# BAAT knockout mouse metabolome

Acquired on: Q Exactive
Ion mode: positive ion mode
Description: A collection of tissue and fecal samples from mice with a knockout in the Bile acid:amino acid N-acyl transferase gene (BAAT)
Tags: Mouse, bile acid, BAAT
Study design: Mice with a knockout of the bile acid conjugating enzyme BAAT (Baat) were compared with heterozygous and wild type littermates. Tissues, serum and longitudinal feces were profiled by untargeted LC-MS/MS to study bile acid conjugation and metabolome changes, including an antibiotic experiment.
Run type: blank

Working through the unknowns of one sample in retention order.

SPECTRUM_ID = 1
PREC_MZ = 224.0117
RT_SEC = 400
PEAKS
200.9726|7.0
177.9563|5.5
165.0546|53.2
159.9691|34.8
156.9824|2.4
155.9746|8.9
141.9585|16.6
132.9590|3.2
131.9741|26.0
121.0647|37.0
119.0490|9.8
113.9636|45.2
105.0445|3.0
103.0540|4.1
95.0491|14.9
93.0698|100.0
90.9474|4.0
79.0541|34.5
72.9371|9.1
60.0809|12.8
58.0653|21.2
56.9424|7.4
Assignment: No confident formula. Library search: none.

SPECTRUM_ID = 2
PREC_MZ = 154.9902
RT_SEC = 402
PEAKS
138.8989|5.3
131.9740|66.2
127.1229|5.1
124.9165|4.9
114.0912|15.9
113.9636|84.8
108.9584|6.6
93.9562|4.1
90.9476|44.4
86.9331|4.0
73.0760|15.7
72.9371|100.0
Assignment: Reads as inorganic or metal-containing ion.

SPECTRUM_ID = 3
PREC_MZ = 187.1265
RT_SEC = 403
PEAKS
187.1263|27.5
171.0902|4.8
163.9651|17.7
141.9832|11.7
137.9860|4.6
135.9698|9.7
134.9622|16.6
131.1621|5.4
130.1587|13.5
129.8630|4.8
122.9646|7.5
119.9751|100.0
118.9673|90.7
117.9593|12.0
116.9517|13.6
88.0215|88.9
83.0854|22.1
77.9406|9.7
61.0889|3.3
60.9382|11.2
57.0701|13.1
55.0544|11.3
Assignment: Tentative composition C9H19N2S+. The call may need more than this one scan. Much of the strong signal is not assigned to this ion.

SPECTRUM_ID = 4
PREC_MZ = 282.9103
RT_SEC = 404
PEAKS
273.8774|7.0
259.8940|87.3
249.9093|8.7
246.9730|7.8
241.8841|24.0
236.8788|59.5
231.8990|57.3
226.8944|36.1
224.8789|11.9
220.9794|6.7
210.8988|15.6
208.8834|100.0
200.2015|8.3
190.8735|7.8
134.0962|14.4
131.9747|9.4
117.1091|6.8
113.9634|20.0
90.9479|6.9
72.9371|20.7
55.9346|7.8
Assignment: Reads as inorganic or metal-containing ion.

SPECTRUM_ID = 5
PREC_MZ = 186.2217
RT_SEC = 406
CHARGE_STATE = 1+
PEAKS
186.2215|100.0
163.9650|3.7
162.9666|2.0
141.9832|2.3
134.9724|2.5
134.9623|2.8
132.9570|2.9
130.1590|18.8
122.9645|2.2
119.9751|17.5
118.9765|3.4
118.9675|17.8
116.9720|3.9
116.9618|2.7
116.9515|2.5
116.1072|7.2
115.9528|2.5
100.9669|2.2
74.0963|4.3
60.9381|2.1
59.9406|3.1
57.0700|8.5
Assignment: Ion formula C12H28N+; adduct and structure open.

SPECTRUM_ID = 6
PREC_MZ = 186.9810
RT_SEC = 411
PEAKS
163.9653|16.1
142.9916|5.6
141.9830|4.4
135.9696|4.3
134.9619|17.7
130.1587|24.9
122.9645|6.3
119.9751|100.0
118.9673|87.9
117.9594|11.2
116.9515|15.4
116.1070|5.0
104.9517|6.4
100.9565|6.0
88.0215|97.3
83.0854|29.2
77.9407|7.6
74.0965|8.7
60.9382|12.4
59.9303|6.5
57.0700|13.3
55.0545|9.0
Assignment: Reads as inorganic or metal-containing ion.

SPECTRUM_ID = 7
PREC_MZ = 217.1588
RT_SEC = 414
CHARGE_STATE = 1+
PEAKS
217.1586|94.5 <precursor>
187.0262|4.3
170.9504|6.5
169.9500|5.4
153.9377|10.4
152.9389|16.8
151.9403|10.2
147.0798|5.8 <C10H11O+ (loss of C5H10)>
145.9543|4.4
111.0804|100.0 <C7H11O+ (loss of C8H10)>
107.0857|6.5 <C8H11+ (loss of C7H10O)>
93.9014|6.2
91.0545|3.9
54.8925|4.3
53.9544|4.2
52.0485|3.8
Assignment: Tentatively alpha-hexylcinnamaldehyde, CCCCCCC(C=O)=Cc1ccccc1 (C15H20O, [M+H]+). A better scan would help confirm this.
Candidates for C15H20O [M+H]+, with the chance of each: alpha-hexylcinnamaldehyde, CCCCCCC(C=O)=Cc1ccccc1: 0.70 | 5,5,8,8-tetramethyl-6,7-dihydronaphthalene-2-carbaldehyde, CC1(C)CCC(C)(C)c2cc(C=O)ccc21: 0.05 | not listed: 0.25

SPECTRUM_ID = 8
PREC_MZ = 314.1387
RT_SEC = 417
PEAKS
287.2375|3.9
286.1075|40.6 <C16H16NO4+ (loss of C2H4)>
268.0965|100.0 <C16H14NO3+ (loss of C2H6O)>
249.8666|5.0
212.1077|17.6 <C14H14NO+ (loss of C4H6O3)>
184.1115|10.9 <C13H14N+ (loss of C5H6O4)>
111.9724|3.5
93.8950|3.3
74.9858|3.5
Assignment: [M+H]+ of C18H19NO4, probably Coumarin 314, CCOC(=O)c1cc2cc3c4c(c2oc1=O)CCCN4CCC3. Likely class: Coumarins and derivatives.
Candidates for C18H19NO4 [M+H]+, with the chance of each: Coumarin 314, CCOC(=O)c1cc2cc3c4c(c2oc1=O)CCCN4CCC3: 0.90 | not listed: 0.10

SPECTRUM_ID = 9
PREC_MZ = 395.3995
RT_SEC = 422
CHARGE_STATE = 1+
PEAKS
395.3990|89.9 <precursor>
378.3713|7.3
322.3105|5.4 <C21H40NO+ (loss of C4H11N)>
256.2643|6.9 <C16H34NO+ (loss of C9H17N)>
123.1167|36.7 <C9H15+>
95.0855|3.4
84.0807|100.0 <C5H10N+>
81.0698|17.6 <C6H9+>
67.0541|2.5
58.0653|58.1 <C3H8N+>
57.0701|5.7 <C4H9+>
Assignment: Likely N-(2,2,6,6-tetramethylpiperidin-4-yl)hexadecanamide, CCCCCCCCCCCCCCCC(=O)NC1CC(C)(C)NC(C)(C)C1 or a close isomer (C25H50N2O, [M+H]+). Likely class: Fatty Acyls.
Candidates for C25H50N2O [M+H]+, with the chance of each: N-(2,2,6,6-tetramethylpiperidin-4-yl)hexadecanamide, CCCCCCCCCCCCCCCC(=O)NC1CC(C)(C)NC(C)(C)C1: 0.71 | not listed: 0.29

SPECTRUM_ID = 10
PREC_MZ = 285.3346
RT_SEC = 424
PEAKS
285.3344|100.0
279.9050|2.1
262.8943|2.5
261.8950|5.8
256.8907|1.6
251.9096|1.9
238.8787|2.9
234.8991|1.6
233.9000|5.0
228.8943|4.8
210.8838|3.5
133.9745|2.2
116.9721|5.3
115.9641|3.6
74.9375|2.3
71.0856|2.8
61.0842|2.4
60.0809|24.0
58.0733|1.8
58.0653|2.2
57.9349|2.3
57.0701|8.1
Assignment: Ion formula C19H42N+; adduct and structure open. The selected precursor is its M+1 isotope peak.

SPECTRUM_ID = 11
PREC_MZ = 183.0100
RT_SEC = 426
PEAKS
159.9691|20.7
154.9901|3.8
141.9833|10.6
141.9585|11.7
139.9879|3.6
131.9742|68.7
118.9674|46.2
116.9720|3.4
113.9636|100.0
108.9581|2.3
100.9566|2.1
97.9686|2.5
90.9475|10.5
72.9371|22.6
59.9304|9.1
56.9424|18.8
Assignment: Reads as inorganic or metal-containing ion.

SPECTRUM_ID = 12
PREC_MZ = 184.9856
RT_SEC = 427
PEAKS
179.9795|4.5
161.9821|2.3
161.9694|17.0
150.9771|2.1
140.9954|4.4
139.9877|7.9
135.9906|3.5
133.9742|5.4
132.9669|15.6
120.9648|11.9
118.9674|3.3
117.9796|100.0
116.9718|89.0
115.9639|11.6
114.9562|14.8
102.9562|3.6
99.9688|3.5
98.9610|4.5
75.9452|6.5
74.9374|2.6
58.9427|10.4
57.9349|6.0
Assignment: Reads as inorganic or metal-containing ion.

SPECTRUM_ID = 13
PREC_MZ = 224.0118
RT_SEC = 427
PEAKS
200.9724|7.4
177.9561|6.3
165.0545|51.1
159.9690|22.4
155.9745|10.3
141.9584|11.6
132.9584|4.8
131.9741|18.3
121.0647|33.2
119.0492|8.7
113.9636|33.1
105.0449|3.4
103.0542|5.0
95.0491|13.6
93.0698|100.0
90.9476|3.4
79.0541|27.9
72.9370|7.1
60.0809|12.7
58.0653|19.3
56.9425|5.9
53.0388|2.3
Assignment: No confident formula. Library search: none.

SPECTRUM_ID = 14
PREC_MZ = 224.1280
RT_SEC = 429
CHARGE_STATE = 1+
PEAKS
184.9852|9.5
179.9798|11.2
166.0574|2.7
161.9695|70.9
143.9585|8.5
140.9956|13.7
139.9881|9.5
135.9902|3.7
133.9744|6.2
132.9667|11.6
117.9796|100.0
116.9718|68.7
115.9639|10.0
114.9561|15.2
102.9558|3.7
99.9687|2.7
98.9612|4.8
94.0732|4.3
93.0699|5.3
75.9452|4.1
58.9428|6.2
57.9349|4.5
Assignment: Reads as inorganic or metal-containing ion.

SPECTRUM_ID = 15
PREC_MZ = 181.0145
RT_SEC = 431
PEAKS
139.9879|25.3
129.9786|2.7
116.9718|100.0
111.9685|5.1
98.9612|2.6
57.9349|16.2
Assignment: Reads as inorganic or metal-containing ion.

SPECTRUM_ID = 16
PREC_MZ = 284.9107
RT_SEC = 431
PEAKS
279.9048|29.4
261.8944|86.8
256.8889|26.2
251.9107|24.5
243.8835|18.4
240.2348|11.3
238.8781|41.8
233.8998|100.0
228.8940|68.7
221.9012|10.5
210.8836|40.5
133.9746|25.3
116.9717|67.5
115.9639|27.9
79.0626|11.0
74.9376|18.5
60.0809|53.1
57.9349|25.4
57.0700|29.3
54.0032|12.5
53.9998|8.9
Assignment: Reads as inorganic or metal-containing ion.

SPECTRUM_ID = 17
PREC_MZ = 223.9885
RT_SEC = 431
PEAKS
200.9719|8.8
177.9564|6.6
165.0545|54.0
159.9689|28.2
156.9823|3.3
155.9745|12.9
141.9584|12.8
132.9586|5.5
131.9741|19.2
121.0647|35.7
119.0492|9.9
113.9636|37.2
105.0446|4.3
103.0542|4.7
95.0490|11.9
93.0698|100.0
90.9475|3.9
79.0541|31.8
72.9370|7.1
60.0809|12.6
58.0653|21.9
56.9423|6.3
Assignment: Reads as inorganic or metal-containing ion. A better scan would help confirm this.

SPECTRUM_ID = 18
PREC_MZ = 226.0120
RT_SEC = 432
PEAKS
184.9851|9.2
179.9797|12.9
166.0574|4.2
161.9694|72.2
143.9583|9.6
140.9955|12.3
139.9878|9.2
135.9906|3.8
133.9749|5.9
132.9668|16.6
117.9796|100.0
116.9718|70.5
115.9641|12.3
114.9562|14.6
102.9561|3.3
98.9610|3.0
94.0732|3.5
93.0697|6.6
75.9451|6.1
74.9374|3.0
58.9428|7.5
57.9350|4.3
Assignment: Reads as inorganic or metal-containing ion.

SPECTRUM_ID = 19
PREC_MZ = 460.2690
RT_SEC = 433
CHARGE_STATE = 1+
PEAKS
450.3581|7.0
415.2126|7.5 <C24H31O6+ (loss of C2H7N)>
398.7552|5.8
393.4429|6.0
333.9825|5.4
298.1248|5.0
283.0388|5.4
281.1353|5.7
222.7751|4.9
135.0803|21.7 <C9H11O+>
119.0855|100.0 <C9H11+>
107.0853|14.5 <C8H11+>
Assignment: Tentative composition C26H38NO6+. A better scan would help confirm this.

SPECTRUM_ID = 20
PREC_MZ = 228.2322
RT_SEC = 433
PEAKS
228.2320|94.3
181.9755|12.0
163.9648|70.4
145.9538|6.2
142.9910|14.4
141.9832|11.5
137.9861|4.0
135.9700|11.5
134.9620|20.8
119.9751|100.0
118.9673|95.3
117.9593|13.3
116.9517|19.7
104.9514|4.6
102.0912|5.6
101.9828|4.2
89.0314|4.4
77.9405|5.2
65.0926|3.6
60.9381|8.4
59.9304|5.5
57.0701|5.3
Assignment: Reads as inorganic or metal-containing ion.

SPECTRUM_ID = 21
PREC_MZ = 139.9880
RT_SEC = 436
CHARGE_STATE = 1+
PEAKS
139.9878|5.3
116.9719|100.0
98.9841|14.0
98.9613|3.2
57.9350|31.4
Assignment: Reads as inorganic or metal-containing ion.

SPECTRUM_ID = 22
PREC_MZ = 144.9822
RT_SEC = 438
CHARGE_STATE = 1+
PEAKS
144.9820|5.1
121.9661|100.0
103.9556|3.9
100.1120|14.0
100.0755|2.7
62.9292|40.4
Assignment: Reads as inorganic or metal-containing ion. A better scan would help confirm this.
